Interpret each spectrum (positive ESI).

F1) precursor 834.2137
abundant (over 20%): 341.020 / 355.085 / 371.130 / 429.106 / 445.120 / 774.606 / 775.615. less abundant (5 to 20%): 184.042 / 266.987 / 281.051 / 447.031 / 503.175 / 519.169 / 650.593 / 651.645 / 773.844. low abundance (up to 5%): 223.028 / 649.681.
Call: Likely siloxane background ion. This scan alone may not settle the call. Confidence 0.93. RT 3280 s.

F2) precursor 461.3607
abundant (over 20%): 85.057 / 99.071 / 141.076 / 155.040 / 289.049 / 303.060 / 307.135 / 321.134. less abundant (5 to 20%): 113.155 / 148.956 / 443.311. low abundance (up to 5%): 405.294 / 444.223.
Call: Ion formula probably C29H49O4+. This scan alone may not settle the call. Some main peaks are unassigned, so the spectrum may be mixed. RT 3287 s.

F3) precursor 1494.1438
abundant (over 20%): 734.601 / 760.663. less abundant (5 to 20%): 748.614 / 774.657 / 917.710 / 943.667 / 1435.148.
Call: Ion formula probably C80H164N2NaO16P2+. Another ion of the same compound would help confirm this. Some main peaks are unassigned, so the spectrum may be mixed. RT 3318 s.

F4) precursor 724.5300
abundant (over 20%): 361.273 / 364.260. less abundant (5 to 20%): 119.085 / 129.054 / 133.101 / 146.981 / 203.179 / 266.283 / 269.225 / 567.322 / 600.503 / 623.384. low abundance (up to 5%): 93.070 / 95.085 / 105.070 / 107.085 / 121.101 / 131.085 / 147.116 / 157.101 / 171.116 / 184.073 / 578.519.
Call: Formula candidates: C41H74NO9+ 0.65; C39H75NNaO9+ 0.20. If right, neutral C41H73NO9, [M+H]+. Assuming C41H74NO9+: fragment formulas: 361.273 C23H37O3+, 269.225 C20H29+, 266.283 C18H36N+, 203.179 C15H23+, 133.101 C10H13+, 129.054 C6H9O3+, 121.101 C9H13+, 119.085 C9H11+, 105.070 C8H9+, 95.085 C7H11+. RT 3325 s.

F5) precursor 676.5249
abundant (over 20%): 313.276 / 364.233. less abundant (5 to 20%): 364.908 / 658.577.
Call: Ion formula probably C37H75NO7P+. RT 3329 s.

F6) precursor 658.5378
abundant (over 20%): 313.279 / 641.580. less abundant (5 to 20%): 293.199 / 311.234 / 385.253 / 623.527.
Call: Ion formula probably C41H72NO5+. This scan alone may not settle the call. RT 3333 s.

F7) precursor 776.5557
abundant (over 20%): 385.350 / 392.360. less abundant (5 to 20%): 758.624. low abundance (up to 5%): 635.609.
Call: The ion is C45H79NO7P+. This scan alone may not settle the call. RT 3336 s.

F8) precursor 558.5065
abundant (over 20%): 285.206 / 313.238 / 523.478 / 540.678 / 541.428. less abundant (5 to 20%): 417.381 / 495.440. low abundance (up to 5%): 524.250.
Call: Ion formula probably C33H68NO5+. RT 3338 s.

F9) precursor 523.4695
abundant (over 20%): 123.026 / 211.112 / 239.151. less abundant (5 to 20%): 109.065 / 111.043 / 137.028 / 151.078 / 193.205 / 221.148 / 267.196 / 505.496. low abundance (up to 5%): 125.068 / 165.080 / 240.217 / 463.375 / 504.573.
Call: The ion is C33H63O4+. This scan alone may not settle the call. RT 3338 s.

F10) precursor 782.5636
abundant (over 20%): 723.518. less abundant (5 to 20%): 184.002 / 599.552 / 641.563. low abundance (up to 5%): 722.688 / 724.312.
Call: Ion formula probably C42H82NNaO8P+. Confidence 0.66. RT 3341 s.
Assigned peaks: 641.563: C39H78O4P+ | 599.552: C37H76O3P+

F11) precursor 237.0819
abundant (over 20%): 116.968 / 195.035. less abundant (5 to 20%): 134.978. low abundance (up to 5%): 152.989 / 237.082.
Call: Reads as calcium adduct ion (CaC8H21O3S+). Confidence 0.93. RT 3346 s.

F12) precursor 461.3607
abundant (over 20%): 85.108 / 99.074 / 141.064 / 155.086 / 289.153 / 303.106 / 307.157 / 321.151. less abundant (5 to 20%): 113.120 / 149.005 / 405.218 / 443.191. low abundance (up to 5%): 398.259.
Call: The ion is C29H49O4+. This scan alone may not settle the call. Some main peaks are unassigned, so the spectrum may be mixed. RT 3347 s.

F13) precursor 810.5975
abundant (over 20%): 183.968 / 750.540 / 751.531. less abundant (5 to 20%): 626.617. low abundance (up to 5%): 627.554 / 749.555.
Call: Ion formula probably C46H85NO8P+. This scan alone may not settle the call. Some main peaks are unassigned, so the spectrum may be mixed. RT 3351 s.

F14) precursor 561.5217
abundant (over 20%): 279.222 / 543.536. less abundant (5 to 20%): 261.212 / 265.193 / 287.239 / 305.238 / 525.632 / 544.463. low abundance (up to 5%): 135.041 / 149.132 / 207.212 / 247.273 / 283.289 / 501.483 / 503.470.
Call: Ion formula probably C37H69O3+. This scan alone may not settle the call. Some main peaks are unassigned, so the spectrum may be mixed. RT 3354 s.

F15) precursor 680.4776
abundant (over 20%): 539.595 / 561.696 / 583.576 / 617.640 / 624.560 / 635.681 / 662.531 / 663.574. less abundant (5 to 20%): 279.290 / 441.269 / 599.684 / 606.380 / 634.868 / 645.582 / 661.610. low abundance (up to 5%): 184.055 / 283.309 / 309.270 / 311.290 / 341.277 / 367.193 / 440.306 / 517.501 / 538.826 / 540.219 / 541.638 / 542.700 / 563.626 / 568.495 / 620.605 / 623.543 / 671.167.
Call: Ion formula probably C42H67NO4P+. Another ion of the same compound would help confirm this. Some main peaks are unassigned, so the spectrum may be mixed. RT 3357 s.

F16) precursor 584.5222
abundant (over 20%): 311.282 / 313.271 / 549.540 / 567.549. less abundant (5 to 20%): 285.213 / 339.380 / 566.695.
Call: Ion formula probably C35H70NO5+. Some main peaks are unassigned, so the spectrum may be mixed. RT 3359 s.

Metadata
Species: Mus musculus
MS platform: LTQ Orbitrap Velos
Material: lung
Treatment: mock infection (PBS)
Time: 4 days
Method: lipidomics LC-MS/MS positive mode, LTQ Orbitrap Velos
Study: Mouse lung lipidome response to a wild type infectious clone of H7N9 Influenza virus and mutants
